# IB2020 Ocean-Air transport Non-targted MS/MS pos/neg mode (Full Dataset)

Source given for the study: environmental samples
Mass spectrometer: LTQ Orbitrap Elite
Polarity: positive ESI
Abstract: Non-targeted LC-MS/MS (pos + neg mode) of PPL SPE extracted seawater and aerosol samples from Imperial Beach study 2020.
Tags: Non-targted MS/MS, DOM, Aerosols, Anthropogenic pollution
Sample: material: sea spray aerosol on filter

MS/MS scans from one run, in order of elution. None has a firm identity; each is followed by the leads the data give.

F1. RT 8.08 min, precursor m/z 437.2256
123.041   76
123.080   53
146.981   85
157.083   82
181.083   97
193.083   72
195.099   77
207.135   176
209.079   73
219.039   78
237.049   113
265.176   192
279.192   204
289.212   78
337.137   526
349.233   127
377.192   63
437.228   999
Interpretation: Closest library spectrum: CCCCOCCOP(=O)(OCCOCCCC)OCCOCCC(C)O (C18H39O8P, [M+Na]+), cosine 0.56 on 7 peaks; too weak to name it. No formula scored well. Fragments with one fitting formula: 123.080 C8H11O+.

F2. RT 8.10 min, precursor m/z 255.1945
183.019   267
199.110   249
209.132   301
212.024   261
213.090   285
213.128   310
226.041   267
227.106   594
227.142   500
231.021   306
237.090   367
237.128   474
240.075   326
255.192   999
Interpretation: Composition C15H27O3+; not identified further. This scan alone may not settle the call.

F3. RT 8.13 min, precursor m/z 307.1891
59.050   9 [C3H7O+]
109.100   7 [C8H13+]
113.059   5 [C6H9O2+]
123.080   9 [C8H11O+]
123.117   5 [C9H15+]
137.095   7 [C9H13O+]
163.112   6
179.106   7 [C11H15O2+]
243.173   5 [C17H23O+]
247.167   8
261.184   6 [C17H25O2+]
271.169   6
279.100   7
289.180   18
289.212   13
307.187   999 [C18H27O4+ precursor]
Interpretation: Composition C18H27O4+; not identified further.
